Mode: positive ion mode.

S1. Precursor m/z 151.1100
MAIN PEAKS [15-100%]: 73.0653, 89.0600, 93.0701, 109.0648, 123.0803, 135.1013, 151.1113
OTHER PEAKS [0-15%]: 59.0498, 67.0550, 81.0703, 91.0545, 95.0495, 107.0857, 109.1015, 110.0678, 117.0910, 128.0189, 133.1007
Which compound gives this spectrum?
C10H15O+; most likely C10H14O as [M+H]+. No structure assigned. Retention 14.8 min.
Candidates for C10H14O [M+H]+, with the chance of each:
2-Methyl-5-(prop-1-en-2-yl)cyclohex-3-enone, C=C(C)C1C=CC(C)C(=O)C1: 0.43
1s-(-)-Verbenone, CC1=CC(=O)C2CC1C2(C)C: 0.09
Carvone, C=C(C)C1CC=C(C)C(=O)C1: 0.04
other: 0.44
Annotated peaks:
59.0498 C3H7O+ (C7H8 lost)
67.0550 C5H7+ (C5H8O lost)
73.0653 C4H9O+ (C6H6 lost)
81.0703 C6H9+ (C4H6O lost)
91.0545 C7H7+ (C3H8O lost)
93.0701 C7H9+ (C3H6O lost)
95.0495 C6H7O+ (C4H8 lost)
107.0857 C8H11+ (C2H4O lost)
109.0648 C7H9O+ (C3H6 lost)
109.1015 C8H13+ (C2H2O lost)
123.0803 C8H11O+ (C2H4 lost)
133.1007 C10H13+ (H2O lost)
151.1113 precursor

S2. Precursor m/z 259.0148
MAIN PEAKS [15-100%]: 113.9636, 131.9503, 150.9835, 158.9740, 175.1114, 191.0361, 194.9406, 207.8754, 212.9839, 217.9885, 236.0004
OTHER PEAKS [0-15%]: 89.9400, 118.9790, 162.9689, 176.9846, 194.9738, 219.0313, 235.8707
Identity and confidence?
Not annotated. Retention 15.0 min.

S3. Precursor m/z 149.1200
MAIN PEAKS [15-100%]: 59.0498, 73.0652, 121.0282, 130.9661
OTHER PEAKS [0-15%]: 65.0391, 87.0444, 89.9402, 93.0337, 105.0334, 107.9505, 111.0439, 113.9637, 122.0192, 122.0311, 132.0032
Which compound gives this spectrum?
Unknown. Retention 15.0 min.

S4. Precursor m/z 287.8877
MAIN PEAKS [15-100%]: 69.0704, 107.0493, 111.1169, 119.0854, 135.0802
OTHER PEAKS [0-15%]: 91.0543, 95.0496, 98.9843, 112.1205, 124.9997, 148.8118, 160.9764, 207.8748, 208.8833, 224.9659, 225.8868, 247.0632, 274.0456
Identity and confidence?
Low-mass fragments fit 69.0704 C5H9+. Retention 15.0 min.

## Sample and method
Organisms in the study include: Bacteria, Fungi
Instrument: Q Exactive Plus
Sample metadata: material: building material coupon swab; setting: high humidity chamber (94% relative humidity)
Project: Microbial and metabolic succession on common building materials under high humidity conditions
